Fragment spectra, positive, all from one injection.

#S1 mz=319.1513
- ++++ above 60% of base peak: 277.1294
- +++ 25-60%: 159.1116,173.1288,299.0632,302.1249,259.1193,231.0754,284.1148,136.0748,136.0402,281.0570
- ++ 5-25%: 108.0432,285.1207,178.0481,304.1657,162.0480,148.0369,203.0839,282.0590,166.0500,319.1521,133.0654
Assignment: Tentative composition C14H19N6O3+. This scan alone may not settle the call. Confidence 0.71. tR 150 s.
Peak formulas, by exact mass: 108.0432 = C6H6NO+; 133.0654 = C9H9O+; 136.0402 = C7H6NO2+; 136.0748 = C8H10NO+; 159.1116 = C7H15N2O2+; 166.0500 = C8H8NO3+; 231.0754 = C12H11N2O3+; 259.1193 = C13H15N4O2+; 277.1294 = C13H17N4O3+; 284.1148 = C14H14N5O2+; 302.1249 = C14H16N5O3+; 319.1521 = C14H19N6O3+ (precursor)

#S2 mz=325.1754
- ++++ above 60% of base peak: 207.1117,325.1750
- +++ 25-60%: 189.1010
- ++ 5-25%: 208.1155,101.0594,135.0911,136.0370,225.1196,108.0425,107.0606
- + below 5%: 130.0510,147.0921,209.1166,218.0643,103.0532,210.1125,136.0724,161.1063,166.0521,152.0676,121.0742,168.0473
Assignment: Tentative composition C16H25N2O5+. This scan alone may not settle the call. Confidence 0.83. tR 151 s.
Peak formulas, by exact mass: 101.0594 = C5H9O2+; 103.0532 = C8H7+; 107.0606 = C6H7N2+; 108.0425 = C6H6NO+; 130.0510 = C5H8NO3+; 135.0911 = C8H11N2+; 147.0921 = C9H11N2+; 189.1010 = C11H13N2O+; 207.1117 = C11H15N2O2+; 210.1125 = C11H16NO3+; 325.1750 = C16H25N2O5+ (precursor)

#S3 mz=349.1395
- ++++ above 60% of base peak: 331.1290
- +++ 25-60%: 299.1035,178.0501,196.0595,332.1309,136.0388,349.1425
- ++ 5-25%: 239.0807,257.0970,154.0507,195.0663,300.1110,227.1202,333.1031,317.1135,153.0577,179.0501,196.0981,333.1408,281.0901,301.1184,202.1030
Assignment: Tentative composition C17H21N2O6+. Confidence 0.59. tR 151 s.
Peak formulas, by exact mass: 136.0388 = C7H6NO2+; 154.0507 = C7H8NO3+; 178.0501 = C9H8NO3+; 179.0501 = C13H7O+; 195.0663 = C10H11O4+; 196.0595 = C9H10NO4+; 196.0981 = C10H14NO3+; 239.0807 = C14H11N2O2+; 281.0901 = C16H13N2O3+; 299.1035 = C16H15N2O4+; 301.1184 = C16H17N2O4+; 317.1135 = C16H17N2O5+; 331.1290 = C17H19N2O5+; 349.1425 = C17H21N2O6+ (precursor)

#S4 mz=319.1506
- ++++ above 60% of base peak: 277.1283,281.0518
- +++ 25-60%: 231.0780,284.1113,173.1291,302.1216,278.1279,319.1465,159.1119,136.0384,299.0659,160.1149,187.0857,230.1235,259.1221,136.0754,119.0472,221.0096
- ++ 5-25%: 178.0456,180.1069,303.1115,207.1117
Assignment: Tentative composition C14H19N6O3+. This scan alone may not settle the call. Confidence 0.72. tR 151 s.
Peak formulas, by exact mass: 136.0384 = C7H6NO2+; 136.0754 = C8H10NO+; 159.1119 = C7H15N2O2+; 187.0857 = C11H11N2O+; 207.1117 = C11H15N2O2+; 230.1235 = C8H16N5O3+; 231.0780 = C12H11N2O3+; 277.1283 = C13H17N4O3+; 284.1113 = C14H14N5O2+; 302.1216 = C14H16N5O3+

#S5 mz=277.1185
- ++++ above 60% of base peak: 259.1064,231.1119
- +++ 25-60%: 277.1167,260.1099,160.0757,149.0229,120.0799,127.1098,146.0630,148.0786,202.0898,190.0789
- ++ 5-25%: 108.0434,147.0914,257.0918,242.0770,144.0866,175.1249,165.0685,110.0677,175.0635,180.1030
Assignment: Likely formula C14H16N2O4 ([M+H]+, ion C14H17N2O4+). Confidence 0.79. tR 153 s.
Peak formulas, by exact mass: 108.0434 = C6H6NO+; 120.0799 = C8H10N+; 147.0914 = C9H11N2+; 149.0229 = C8H5O3+; 160.0757 = C10H10NO+; 165.0685 = C13H9+; 180.1030 = C10H14NO2+; 231.1119 = C13H15N2O2+; 259.1064 = C14H15N2O3+; 277.1167 = C14H17N2O4+ (precursor)

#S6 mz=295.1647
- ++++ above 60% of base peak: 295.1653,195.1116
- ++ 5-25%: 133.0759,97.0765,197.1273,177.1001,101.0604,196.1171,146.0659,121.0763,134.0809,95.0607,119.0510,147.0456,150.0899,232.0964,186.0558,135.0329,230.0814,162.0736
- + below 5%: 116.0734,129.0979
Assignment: Tentative composition C15H23N2O4+. Confidence 0.57. tR 154 s.
Peak formulas, by exact mass: 95.0607 = C5H7N2+; 97.0765 = C5H9N2+; 101.0604 = C5H9O2+; 121.0763 = C7H9N2+; 133.0759 = C8H9N2+; 150.0899 = C9H12NO+; 177.1001 = C10H13N2O+; 195.1116 = C10H15N2O2+; 197.1273 = C10H17N2O2+; 232.0964 = C13H14NO3+; 295.1653 = C15H23N2O4+ (precursor)

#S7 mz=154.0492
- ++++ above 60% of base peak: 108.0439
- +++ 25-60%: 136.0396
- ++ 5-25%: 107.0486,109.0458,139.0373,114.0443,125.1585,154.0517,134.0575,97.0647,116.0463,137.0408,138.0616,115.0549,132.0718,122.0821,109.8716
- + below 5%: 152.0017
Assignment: Likely formula C7H7NO3 ([M+H]+, ion C7H8NO3+). This scan alone may not settle the call. Confidence 0.90. tR 156 s.
Possible structures for C7H7NO3 [M+H]+ (probability): 5-Aminosalicylic acid, Nc1ccc(O)c(C(=O)O)c1 0.25; O=C1C=CC(CO)=CC1=NO 0.09; 2-Amino-5-hydroxybenzoic acid, Nc1ccc(O)cc1C(=O)O 0.08; 3-Hydroxyanthranilic acid, Nc1c(O)cccc1C(=O)O 0.04; 3-aminosalicylic acid, Nc1cccc(C(=O)O)c1O 0.03; not listed 0.51
Peak formulas, by exact mass: 108.0439 = C6H6NO+; 136.0396 = C7H6NO2+

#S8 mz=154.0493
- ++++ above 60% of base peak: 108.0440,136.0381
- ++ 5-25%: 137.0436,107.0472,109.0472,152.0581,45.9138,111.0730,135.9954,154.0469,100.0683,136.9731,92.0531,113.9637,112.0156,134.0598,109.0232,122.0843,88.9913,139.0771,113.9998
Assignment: Likely formula C7H7NO3 ([M+H]+, ion C7H8NO3+). This scan alone may not settle the call. Confidence 0.92. tR 157 s.
Possible structures for C7H7NO3 [M+H]+ (probability): 5-Aminosalicylic acid, Nc1ccc(O)c(C(=O)O)c1 0.15; O=C1C=CC(CO)=CC1=NO 0.08; 2-Amino-5-hydroxybenzoic acid, Nc1ccc(O)cc1C(=O)O 0.08; 3-Hydroxyanthranilic acid, Nc1c(O)cccc1C(=O)O 0.07; 4-methyl-2-nitrophenol, Cc1ccc(O)c([N+](=O)[O-])c1 0.05; not listed 0.57
Peak formulas, by exact mass: 108.0440 = C6H6NO+; 136.0381 = C7H6NO2+

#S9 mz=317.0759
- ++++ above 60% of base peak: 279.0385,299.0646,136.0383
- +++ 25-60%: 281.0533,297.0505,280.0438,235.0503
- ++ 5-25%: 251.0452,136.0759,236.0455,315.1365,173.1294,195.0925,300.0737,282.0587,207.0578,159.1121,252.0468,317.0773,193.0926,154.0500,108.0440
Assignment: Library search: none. No formula scored well. Mass differences fit H2O to 299.0646, 2 H2O to 281.0533. tR 158 s.

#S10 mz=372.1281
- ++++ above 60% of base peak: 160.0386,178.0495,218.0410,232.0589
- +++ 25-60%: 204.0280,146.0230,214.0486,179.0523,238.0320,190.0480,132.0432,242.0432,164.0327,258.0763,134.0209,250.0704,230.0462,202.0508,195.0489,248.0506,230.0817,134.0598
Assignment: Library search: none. Tentative formulas, best first: C20H22NO4S+ (score 0.15, explains 96%). tR 159 s.

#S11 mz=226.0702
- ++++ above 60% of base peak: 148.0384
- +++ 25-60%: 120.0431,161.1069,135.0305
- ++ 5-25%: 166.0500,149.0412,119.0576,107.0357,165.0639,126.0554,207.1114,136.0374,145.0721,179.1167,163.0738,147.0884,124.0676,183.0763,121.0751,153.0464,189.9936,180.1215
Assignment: Likely formula C10H11NO5 ([M+H]+, ion C10H12NO5+). Confidence 0.70. tR 161 s.
Peak formulas, by exact mass: 120.0431 = C7H6NO+; 126.0554 = C6H8NO2+; 136.0374 = C7H6NO2+; 148.0384 = C8H6NO2+; 166.0500 = C8H8NO3+

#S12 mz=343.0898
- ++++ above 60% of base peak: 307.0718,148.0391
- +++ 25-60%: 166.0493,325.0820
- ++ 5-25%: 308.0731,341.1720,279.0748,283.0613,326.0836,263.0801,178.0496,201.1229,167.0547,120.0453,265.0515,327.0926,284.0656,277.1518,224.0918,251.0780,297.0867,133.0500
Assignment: Likely formula C17H14N2O6 ([M+H]+, ion C17H15N2O6+). This scan alone may not settle the call. Confidence 0.83. tR 162 s.
Peak formulas, by exact mass: 120.0453 = C7H6NO+; 133.0500 = C5H9O4+; 148.0391 = C8H6NO2+; 166.0493 = C8H8NO3+; 178.0496 = C9H8NO3+; 263.0801 = C16H11N2O2+; 265.0515 = C16H9O4+; 279.0748 = C16H11N2O3+; 283.0613 = C16H11O5+; 297.0867 = C16H13N2O4+; 307.0718 = C17H11N2O4+; 325.0820 = C17H13N2O5+

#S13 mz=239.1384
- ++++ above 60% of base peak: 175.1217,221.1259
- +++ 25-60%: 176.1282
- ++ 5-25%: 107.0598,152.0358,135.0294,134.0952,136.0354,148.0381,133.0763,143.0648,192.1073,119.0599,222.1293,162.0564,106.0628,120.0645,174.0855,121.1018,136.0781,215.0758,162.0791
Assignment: Tentative composition C12H19N2O3+. Confidence 0.57. tR 162 s.
Peak formulas, by exact mass: 107.0598 = C6H7N2+; 119.0599 = C7H7N2+; 120.0645 = C4H10NO3+; 121.1018 = C9H13+; 133.0763 = C8H9N2+; 134.0952 = C9H12N+; 162.0564 = C9H8NO2+; 175.1217 = C11H15N2+; 221.1259 = C12H17N2O2+

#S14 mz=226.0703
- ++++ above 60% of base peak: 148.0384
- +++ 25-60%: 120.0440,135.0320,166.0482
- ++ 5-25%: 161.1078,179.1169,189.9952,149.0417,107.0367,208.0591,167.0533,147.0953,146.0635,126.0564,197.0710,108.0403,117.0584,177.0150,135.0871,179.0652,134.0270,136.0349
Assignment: Likely formula C10H11NO5 ([M+H]+, ion C10H12NO5+). Confidence 0.77. tR 163 s.
Peak formulas, by exact mass: 120.0440 = C7H6NO+; 126.0564 = C6H8NO2+; 148.0384 = C8H6NO2+; 166.0482 = C8H8NO3+; 208.0591 = C10H10NO4+

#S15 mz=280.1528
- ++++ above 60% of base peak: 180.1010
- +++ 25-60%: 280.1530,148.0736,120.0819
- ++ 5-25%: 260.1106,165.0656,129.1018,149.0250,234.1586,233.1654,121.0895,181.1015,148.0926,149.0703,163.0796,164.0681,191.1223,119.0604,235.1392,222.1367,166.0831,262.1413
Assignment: Ion formula C15H22NO4+; adduct and structure open. This scan alone may not settle the call. tR 165 s.

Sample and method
Organism: Homo sapiens
Mass spectrometer: maXis
Study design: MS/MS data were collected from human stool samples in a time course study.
Method: maXis instrument, MS/MS
Material: stool
Study: Human Stool Study from Human Stool
Keywords: Human, Time Course, Stool
